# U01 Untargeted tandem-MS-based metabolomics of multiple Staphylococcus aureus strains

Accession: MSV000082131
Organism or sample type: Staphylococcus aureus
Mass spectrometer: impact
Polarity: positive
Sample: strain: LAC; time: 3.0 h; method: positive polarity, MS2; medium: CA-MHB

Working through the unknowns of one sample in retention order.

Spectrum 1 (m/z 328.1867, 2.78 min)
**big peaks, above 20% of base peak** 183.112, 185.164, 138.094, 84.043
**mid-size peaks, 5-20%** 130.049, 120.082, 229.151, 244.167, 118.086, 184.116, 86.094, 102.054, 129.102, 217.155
Best ion formula, uncertain: C15H26N3O5+.
Peak assignments: 84.043 = C4H6NO+; 102.054 = C4H8NO2+; 118.086 = C5H12NO2+; 129.102 = C6H13N2O+; 130.049 = C5H8NO3+; 183.112 = C9H15N2O2+; 185.164 = C10H21N2O+; 217.155 = C10H21N2O3+

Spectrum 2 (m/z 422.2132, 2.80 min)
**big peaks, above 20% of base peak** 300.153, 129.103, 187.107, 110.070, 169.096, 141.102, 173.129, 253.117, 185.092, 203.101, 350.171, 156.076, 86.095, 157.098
By mass alone: 129.103 C6H13N2O+. Ranked ion formulas (unconfirmed): C18H36N3O4S2+ 0.08. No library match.

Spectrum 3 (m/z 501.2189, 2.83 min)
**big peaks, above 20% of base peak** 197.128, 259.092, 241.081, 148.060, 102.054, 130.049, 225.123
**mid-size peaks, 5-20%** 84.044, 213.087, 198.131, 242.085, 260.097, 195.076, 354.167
C21H33N4O10+; most likely C21H32N4O10 as [M+H]+. No structure assigned. Likely class: Polypeptides.
Peak assignments: 84.044 = C4H6NO+; 102.054 = C4H8NO2+; 130.049 = C5H8NO3+; 148.060 = C5H10NO4+; 195.076 = C9H11N2O3+; 197.128 = C10H17N2O2+; 213.087 = C9H13N2O4+; 225.123 = C11H17N2O3+; 241.081 = C10H13N2O5+; 259.092 = C10H15N2O6+
Chance of each structure for C21H32N4O10 [M+H]+: CC(C)CC(NC(=O)C1CCC(=O)N1)C(=O)NC(CCC(=O)O)C(=O)NC(CCC(=O)O)C(=O)O (in silico) (0.08); CCC(C)C(NC(=O)C1CCC(=O)N1)C(=O)NC(CCC(=O)O)C(=O)NC(CCC(=O)O)C(=O)O (in silico) (0.07); none of these (0.85)

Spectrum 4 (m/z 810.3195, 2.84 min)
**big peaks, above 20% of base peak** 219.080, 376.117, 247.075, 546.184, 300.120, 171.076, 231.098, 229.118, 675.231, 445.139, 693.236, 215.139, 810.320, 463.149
Best ion formula, uncertain: C31H52N7O16S+.
Peak assignments: 171.076 = C7H11N2O3+; 215.139 = C10H19N2O3+; 810.320 = C31H52N7O16S+ precursor
Chance of each structure for C31H51N7O16S [M+H]+: CSCCC(NC(=O)C(N)CC(=O)O)C(=O)NC(CCC(=O)O)C(=O)NC(CO)C(=O)NC(C(=O)NC(CCC(=O)O)C(=O)NC(C(=O)O)C(C)C)C(C)O (in silico) (0.12); none of these (0.88)

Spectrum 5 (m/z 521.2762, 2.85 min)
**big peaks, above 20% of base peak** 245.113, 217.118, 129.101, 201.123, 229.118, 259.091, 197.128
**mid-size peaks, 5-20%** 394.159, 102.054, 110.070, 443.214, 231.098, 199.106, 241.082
By mass alone: 102.054 C4H8NO2+. No confident formula. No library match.

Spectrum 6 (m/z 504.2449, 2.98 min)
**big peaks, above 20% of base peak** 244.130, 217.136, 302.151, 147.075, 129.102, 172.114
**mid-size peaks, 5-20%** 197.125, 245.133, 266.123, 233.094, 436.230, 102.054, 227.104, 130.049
Best ion formula, uncertain: C24H34N5O7+. This spectrum alone may not be enough to confirm it.
Peak assignments: 102.054 = C4H8NO2+; 129.102 = C6H13N2O+; 130.049 = C5H8NO3+; 147.075 = C5H11N2O3+; 233.094 = C17H13O+
Chance of each structure for C24H33N5O7 [M+H]+: NC(=O)CCC(NC(=O)C1CCCN1C(=O)C(Cc1ccc(O)cc1)NC(=O)C1CCCN1)C(=O)O (in silico) (0.11); none of these (0.89)

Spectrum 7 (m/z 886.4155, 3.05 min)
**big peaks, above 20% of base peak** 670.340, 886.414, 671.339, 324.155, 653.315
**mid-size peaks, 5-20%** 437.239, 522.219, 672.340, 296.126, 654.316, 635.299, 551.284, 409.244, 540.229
C37H60N9O16+; most likely C37H59N9O16 as [M+H]+. No structure assigned.

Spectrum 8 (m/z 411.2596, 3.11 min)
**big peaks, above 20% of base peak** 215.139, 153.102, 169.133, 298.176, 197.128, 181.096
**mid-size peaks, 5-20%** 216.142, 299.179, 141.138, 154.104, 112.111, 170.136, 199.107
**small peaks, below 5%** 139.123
C20H35N4O5+; most likely C20H34N4O5 as [M+H]+. No structure assigned.
Peak assignments: 112.111 = C7H14N+; 139.123 = C8H15N2+; 141.138 = C8H17N2+; 153.102 = C8H13N2O+; 169.133 = C9H17N2O+; 181.096 = C9H13N2O2+; 197.128 = C10H17N2O2+; 199.107 = C9H15N2O3+; 215.139 = C10H19N2O3+
